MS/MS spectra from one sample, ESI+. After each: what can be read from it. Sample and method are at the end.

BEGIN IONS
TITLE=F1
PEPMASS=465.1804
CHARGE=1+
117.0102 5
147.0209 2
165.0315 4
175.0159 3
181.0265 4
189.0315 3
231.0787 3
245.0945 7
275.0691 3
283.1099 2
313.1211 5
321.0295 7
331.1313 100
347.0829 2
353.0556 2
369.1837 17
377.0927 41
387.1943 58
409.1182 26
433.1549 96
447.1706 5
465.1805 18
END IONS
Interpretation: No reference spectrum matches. Tentative formulas, best first: C21H29N4O6S+ (97% of fragment height). Neutral losses: CH4O to 433.1549, C4H8 to 409.1182. Observed at 4.1 min.

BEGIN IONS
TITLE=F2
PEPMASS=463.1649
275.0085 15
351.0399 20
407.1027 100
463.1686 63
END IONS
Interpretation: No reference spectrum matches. Tentative formulas, best first: C21H27N4O6S+ (100% of fragment height). Neutral losses: C4H8 to 407.1027. Observed at 4.0 min.

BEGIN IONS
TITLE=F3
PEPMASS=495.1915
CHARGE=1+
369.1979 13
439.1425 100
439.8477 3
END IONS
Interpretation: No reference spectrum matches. Tentative formulas, best first: C21H37O9P2+ (90% of fragment height). Observed at 4.4 min.

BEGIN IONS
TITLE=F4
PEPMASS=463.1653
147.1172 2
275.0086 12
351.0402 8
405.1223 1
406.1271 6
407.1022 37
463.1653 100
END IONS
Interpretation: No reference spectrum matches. Tentative formulas, best first: C21H27N4O6S+ (100% of fragment height). Neutral losses: C4H8 to 407.1022. Observed at 4.6 min.

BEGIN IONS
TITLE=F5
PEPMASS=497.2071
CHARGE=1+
197.0676 13
301.1294 2
401.2252 42
419.2094 100 C24H27N4O3+ (CH3ClN2 lost)
419.8136 2
440.1926 5
441.1674 10 C23H26ClN4O3+ (C2H4N2 lost)
447.1681 22 C24H24ClN6O+ (CH6O2 lost)
465.1847 56 C24H26ClN6O2+ (CH4O lost)
479.2213 27
END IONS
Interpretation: [M+H]+ of C25H29ClN6O3, probably CCC(=O)Nc1cccc(Oc2nc(Nc3ccc(N4CCN(C)CC4)cc3OC)ncc2Cl)c1. A better scan would help confirm this. Estimated probability 0.73. Observed at 4.3 min.
Chance of each structure for C25H29ClN6O3 [M+H]+: CCC(=O)Nc1cccc(Oc2nc(Nc3ccc(N4CCN(C)CC4)cc3OC)ncc2Cl)c1 0.73; something else 0.27

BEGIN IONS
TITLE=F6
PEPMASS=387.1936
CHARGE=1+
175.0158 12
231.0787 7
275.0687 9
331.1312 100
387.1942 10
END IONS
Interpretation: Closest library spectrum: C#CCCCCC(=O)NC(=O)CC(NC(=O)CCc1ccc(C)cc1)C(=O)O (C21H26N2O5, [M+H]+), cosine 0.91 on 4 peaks; too weak to name it. Tentative formulas, best first: C19H32O6P+ (100% of fragment height). Neutral losses: C4H8 to 331.1312. Observed at 4.5 min.

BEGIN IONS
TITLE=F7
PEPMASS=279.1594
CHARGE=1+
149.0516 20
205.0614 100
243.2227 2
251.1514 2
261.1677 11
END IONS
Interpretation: The ion is C16H23O4+. A better scan would help confirm this. Much of the strong signal is not assigned to this ion. Observed at 4.5 min.

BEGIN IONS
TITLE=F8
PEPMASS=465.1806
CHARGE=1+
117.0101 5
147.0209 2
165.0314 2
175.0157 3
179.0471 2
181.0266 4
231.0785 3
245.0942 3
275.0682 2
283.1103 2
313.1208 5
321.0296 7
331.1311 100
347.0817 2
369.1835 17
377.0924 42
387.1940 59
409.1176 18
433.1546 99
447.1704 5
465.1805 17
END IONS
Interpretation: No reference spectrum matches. Tentative formulas, best first: C21H29N4O6S+ (100% of fragment height). Neutral losses: CH4O to 433.1546, C4H8 to 409.1176. Observed at 4.5 min.

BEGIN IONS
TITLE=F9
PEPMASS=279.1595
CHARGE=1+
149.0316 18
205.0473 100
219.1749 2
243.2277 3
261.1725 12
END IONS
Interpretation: The ion is C16H23O4+. A better scan would help confirm this. Much of the strong signal is not assigned to this ion. Observed at 4.3 min.

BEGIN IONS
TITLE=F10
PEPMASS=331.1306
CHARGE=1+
101.0597 6 C5H9O2+
175.0157 63 C6H8O4P+
181.0264 2
186.0585 1
227.0473 6 C10H12O4P+
231.0786 20 C10H16O4P+
275.0686 18 C11H16O6P+ (C4H8 lost)
331.1311 100 precursor
END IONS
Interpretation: Ion formula probably C15H24O6P+. Estimated probability 0.50. Observed at 4.6 min.
Chance of each structure for C15H23O6P [M+H]+: CCCCOP(=O)(OCC1(CO)COC1)Oc1ccccc1 (in silico) 0.15; something else 0.85

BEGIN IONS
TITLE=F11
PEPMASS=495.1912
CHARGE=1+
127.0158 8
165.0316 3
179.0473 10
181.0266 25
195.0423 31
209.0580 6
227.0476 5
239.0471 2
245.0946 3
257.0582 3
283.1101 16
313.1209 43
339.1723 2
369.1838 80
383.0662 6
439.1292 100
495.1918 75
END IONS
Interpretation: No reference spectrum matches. Tentative formulas, best first: C21H37O9P2+ (100% of fragment height). Neutral losses: C4H8 to 439.1292. Observed at 4.5 min.

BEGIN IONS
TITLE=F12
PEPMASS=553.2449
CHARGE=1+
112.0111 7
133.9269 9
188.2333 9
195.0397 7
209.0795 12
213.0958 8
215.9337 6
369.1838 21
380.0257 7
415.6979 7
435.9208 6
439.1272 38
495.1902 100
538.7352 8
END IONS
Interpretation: Ion formula probably C29H38NaO9+. A better scan would help confirm this. Observed at 4.1 min.

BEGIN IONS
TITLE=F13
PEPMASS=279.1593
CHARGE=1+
95.0853 2
109.1012 3
123.0806 3
149.0236 100 C8H5O3+
161.1309 2
163.1098 2
178.1436 2
243.1733 3
261.1455 3
261.1856 4
279.1595 11 precursor
END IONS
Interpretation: [M+H]+ of C16H22O4; a weak lead is Dibutyl phthalate, CCCCOC(=O)c1ccccc1C(=O)OCCCC or something close to it. Likely class: Benzene and substituted derivatives. Estimated probability 0.51. Observed at 4.1 min.
Chance of each structure for C16H22O4 [M+H]+: Dibutyl phthalate, CCCCOC(=O)c1ccccc1C(=O)OCCCC 0.51; Diisobutyl phthalate, CC(C)COC(=O)c1ccccc1C(=O)OCC(C)C 0.07; MEHP, CCCCC(CC)COC(=O)c1ccccc1C(=O)O 0.05; something else 0.37

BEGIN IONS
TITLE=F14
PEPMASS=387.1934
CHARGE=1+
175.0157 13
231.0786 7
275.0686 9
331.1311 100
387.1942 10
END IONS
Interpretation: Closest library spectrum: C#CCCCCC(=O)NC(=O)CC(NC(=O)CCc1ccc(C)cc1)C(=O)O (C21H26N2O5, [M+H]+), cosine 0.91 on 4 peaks; too weak to name it. Tentative formulas, best first: C19H32O6P+ (100% of fragment height); C21H27N2O5+ (100% of fragment height). Neutral losses: C4H8 to 331.1311. Observed at 4.1 min.

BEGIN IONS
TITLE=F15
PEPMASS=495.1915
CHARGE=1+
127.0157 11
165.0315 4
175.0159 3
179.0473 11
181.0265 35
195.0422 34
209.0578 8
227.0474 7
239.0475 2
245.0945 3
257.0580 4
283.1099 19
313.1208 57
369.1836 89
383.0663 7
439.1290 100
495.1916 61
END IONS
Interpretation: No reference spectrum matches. Tentative formulas, best first: C21H37O9P2+ (100% of fragment height). Neutral losses: C4H8 to 439.1290. Observed at 4.4 min.

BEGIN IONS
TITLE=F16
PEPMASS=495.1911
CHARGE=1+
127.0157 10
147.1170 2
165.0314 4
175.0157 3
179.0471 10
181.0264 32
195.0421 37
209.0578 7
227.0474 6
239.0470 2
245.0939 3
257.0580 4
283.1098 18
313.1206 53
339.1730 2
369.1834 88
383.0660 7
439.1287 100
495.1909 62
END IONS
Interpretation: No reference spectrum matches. Tentative formulas, best first: C21H37O9P2+ (100% of fragment height). Neutral losses: C4H8 to 439.1287. Observed at 4.2 min.

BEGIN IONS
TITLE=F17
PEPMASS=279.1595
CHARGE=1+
109.1013 3
123.1168 2
137.0969 3
149.0237 100 C8H5O3+
191.0706 3
233.1895 2
261.1478 3
261.1858 4
261.2197 3
279.1563 14 precursor
END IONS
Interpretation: [M+H]+ of C16H22O4; a weak lead is Dibutyl phthalate, CCCCOC(=O)c1ccccc1C(=O)OCCCC or something close to it. Likely class: Benzene and substituted derivatives. Estimated probability 0.50. Observed at 4.3 min.
Chance of each structure for C16H22O4 [M+H]+: Dibutyl phthalate, CCCCOC(=O)c1ccccc1C(=O)OCCCC 0.50; Diisobutyl phthalate, CC(C)COC(=O)c1ccccc1C(=O)OCC(C)C 0.07; MEHP, CCCCC(CC)COC(=O)c1ccccc1C(=O)O 0.05; something else 0.38

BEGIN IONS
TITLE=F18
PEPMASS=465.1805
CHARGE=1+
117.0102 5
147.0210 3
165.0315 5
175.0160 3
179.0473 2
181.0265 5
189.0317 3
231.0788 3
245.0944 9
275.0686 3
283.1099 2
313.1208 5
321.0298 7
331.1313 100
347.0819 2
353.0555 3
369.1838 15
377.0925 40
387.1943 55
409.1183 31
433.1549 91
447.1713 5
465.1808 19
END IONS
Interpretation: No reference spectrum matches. Tentative formulas, best first: C21H29N4O6S+ (97% of fragment height). Neutral losses: CH4O to 433.1549, C4H8 to 409.1183. Observed at 4.3 min.

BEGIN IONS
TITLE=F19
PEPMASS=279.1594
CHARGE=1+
109.1009 4
123.0804 3
137.0957 2
149.0236 100 C8H5O3+
209.0959 4
221.1168 2
237.1279 3
279.1578 10 precursor
END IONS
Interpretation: [M+H]+ of C16H22O4; a weak lead is Dibutyl phthalate, CCCCOC(=O)c1ccccc1C(=O)OCCCC or something close to it. Likely class: Benzene and substituted derivatives. Estimated probability 0.50. Observed at 4.5 min.
Chance of each structure for C16H22O4 [M+H]+: Dibutyl phthalate, CCCCOC(=O)c1ccccc1C(=O)OCCCC 0.50; Diisobutyl phthalate, CC(C)COC(=O)c1ccccc1C(=O)OCC(C)C 0.07; MEHP, CCCCC(CC)COC(=O)c1ccccc1C(=O)O 0.05; something else 0.38

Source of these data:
Organism: Homo sapiens
Instrument: LTQ Velos ETD
Material: cerebrospinal fluid
Clinical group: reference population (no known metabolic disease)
Method: lipidomics LC-MS/MS positive mode
Study: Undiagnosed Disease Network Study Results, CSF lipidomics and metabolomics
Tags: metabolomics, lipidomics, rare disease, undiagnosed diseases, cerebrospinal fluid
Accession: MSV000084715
